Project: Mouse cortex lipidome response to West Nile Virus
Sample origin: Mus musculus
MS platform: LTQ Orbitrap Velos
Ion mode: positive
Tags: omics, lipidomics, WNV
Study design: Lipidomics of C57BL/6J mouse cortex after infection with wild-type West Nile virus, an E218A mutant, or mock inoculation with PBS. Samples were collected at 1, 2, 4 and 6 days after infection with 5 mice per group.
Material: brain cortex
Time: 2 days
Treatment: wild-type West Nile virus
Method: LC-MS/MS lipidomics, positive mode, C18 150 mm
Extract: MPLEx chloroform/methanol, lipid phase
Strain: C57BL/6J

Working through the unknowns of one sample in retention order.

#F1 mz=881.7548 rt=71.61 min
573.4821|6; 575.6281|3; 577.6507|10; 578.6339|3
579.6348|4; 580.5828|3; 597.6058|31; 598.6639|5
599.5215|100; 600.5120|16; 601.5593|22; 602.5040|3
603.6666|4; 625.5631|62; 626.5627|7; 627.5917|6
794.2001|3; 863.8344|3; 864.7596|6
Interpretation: Ion formula C55H102NaO6+; adduct and structure open. A better scan would help confirm this.

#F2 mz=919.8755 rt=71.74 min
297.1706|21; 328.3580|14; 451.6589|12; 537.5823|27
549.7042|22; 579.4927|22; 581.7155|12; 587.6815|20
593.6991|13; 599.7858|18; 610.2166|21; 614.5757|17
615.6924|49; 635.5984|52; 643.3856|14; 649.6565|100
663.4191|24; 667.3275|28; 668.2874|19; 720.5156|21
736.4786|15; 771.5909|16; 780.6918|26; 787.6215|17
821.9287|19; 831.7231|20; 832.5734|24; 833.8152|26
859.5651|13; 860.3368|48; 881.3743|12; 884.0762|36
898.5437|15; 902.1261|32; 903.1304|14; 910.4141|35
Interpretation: Ion formula probably C58H115N2O5+. A better scan would help confirm this.

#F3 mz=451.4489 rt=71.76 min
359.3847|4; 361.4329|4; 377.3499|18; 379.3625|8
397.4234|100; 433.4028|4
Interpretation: Ion formula probably C30H59O2+. A better scan would help confirm this.

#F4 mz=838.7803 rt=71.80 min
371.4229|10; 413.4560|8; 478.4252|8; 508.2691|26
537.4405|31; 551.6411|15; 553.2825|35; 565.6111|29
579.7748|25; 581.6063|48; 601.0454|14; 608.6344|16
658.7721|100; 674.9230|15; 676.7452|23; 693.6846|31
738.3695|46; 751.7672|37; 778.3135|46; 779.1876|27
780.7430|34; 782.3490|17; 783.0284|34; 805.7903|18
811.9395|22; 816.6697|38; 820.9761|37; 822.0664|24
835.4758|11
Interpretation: Ion formula probably C52H104NO6+. A better scan would help confirm this.

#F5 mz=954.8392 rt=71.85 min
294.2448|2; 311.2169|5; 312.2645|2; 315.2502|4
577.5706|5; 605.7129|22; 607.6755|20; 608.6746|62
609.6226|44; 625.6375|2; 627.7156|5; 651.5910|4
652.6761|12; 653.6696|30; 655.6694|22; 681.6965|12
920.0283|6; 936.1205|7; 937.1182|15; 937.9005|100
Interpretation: Ion formula probably C61H112NO6+. A better scan would help confirm this.

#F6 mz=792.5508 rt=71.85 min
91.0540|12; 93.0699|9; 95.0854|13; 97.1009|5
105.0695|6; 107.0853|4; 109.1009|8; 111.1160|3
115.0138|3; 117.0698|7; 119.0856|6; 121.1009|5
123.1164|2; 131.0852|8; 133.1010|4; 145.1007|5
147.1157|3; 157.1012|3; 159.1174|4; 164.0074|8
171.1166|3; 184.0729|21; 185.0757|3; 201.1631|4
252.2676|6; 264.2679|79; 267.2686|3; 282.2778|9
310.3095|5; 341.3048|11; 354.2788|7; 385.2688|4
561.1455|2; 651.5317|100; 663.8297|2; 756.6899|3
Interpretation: Ion formula C45H79NO8P+; adduct and structure open. Likely class: Glycerophospholipids. (p = 1.00).
Peak assignments: 385.2688 C18H42O6P+ | 354.2788 C24H36NO+ | 341.3048 C21H41O3+ | 310.3095 C20H40NO+ | 282.2778 C18H36NO+ | 264.2679 C18H34N+ | 252.2676 C17H34N+ | 201.1631 C15H21+ | 184.0729 C5H15NO4P+ | 145.1007 C11H13+ | 133.1010 C10H13+ | 131.0852 C10H11+ | 121.1009 C9H13+ | 119.0856 C9H11+ | 117.0698 C9H9+ | 109.1009 C8H13+ | 107.0853 C8H11+ | 105.0695 C8H9+ | 97.1009 C7H13+ | 95.0854 C7H11+ | 93.0699 C7H9+ | 91.0540 C7H7+

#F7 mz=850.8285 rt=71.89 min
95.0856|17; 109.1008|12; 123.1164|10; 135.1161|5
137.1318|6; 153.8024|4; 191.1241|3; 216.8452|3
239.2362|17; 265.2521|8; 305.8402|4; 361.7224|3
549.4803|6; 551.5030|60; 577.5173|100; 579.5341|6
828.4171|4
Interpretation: Fragments with one fitting formula: 137.1318 C10H17+, 123.1164 C9H15+, 109.1008 C8H13+, 95.0856 C7H11+. Formula: undetermined. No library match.

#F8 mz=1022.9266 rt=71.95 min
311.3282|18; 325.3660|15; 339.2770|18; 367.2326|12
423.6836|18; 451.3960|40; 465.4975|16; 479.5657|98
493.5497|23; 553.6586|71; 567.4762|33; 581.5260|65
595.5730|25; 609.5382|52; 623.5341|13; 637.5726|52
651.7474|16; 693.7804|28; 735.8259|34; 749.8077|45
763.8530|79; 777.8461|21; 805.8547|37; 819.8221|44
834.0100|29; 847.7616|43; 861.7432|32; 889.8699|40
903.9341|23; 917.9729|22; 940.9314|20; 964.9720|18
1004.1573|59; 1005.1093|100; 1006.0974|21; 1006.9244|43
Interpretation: Ion formula probably C63H124NO8+. A better scan would help confirm this.

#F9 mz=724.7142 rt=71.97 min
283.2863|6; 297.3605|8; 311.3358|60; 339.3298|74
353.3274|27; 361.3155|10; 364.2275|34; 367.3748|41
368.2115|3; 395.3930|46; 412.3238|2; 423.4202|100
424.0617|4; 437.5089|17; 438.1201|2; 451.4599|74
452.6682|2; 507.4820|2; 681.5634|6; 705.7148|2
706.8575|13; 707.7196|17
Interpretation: Ion formula probably C46H94NO4+.

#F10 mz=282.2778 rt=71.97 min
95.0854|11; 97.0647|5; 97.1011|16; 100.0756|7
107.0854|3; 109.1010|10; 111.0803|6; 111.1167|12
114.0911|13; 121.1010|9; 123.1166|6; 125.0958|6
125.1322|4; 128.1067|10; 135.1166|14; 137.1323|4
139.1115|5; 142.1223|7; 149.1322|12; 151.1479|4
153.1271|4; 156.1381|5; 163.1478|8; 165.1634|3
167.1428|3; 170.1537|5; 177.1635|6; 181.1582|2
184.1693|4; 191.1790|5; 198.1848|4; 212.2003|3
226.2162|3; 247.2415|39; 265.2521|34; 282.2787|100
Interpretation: A weak lead: FA 18:1 amide, C18H35NO, [M+H]+. (p = 0.53).
Peak assignments: 282.2787 precursor | 265.2521 C18H33O+ | 247.2415 C18H31+ | 226.2162 C14H28NO+ | 212.2003 C13H26NO+ | 198.1848 C12H24NO+ | 184.1693 C11H22NO+ | 181.1582 C12H21O+ | 170.1537 C10H20NO+ | 167.1428 C11H19O+ | 165.1634 C12H21+ | 156.1381 C9H18NO+ | 153.1271 C10H17O+ | 151.1479 C11H19+ | 149.1322 C11H17+ | 142.1223 C8H16NO+ | 139.1115 C9H15O+ | 137.1323 C10H17+ | 135.1166 C10H15+ | 128.1067 C7H14NO+ | 125.1322 C9H17+ | 125.0958 C8H13O+ | 123.1166 C9H15+ | 121.1010 C9H13+ | 114.0911 C6H12NO+ | 111.1167 C8H15+ | 111.0803 C7H11O+ | 109.1010 C8H13+ | 107.0854 C8H11+ | 100.0756 C5H10NO+ | 97.1011 C7H13+ | 97.0647 C6H9O+ | 95.0854 C7H11+

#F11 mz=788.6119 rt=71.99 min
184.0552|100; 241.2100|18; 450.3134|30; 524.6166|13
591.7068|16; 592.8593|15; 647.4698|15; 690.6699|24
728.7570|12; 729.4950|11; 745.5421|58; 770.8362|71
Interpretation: Ion formula probably C44H87NO8P+. A better scan would help confirm this.

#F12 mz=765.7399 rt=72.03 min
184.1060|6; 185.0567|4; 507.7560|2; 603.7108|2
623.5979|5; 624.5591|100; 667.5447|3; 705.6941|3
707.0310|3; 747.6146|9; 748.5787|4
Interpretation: Ion formula probably C48H97N2O4+. Another ion of the same compound would help confirm this.

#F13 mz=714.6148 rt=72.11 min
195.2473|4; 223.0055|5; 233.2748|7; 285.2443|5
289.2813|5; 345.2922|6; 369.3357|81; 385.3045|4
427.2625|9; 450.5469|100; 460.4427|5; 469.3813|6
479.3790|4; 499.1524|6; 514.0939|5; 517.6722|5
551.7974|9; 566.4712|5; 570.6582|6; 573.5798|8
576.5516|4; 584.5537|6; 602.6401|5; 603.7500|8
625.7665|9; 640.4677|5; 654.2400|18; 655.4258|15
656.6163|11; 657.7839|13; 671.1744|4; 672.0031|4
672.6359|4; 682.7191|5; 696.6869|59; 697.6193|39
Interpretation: Ion formula probably C49H80NO2+. A better scan would help confirm this.

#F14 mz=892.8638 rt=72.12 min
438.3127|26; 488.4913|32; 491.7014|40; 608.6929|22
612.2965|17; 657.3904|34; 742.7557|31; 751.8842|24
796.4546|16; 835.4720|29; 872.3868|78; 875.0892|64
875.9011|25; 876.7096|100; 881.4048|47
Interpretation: Ion formula probably C57H114NO5+. A better scan would help confirm this.

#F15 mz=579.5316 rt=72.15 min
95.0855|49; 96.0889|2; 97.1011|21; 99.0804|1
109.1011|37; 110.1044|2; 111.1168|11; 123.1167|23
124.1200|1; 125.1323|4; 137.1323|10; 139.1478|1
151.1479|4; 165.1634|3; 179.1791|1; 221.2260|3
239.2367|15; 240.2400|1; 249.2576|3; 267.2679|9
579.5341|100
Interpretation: Ion formula probably C37H71O4+.
Peak assignments: 579.5341 precursor | 267.2679 C18H35O+ | 249.2576 C18H33+ | 239.2367 C16H31O+ | 221.2260 C16H29+ | 165.1634 C12H21+ | 151.1479 C11H19+ | 137.1323 C10H17+ | 125.1323 C9H17+ | 123.1167 C9H15+ | 111.1168 C8H15+ | 109.1011 C8H13+ | 97.1011 C7H13+ | 95.0855 C7H11+

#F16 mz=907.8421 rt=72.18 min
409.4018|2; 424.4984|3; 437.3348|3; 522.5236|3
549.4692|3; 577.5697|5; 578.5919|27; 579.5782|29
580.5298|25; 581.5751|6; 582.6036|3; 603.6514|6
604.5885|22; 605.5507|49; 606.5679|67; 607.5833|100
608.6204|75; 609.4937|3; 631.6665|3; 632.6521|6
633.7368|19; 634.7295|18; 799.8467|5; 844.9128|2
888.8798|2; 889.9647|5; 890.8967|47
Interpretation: Ion formula probably C56H111N2O6+. Another ion of the same compound would help confirm this.
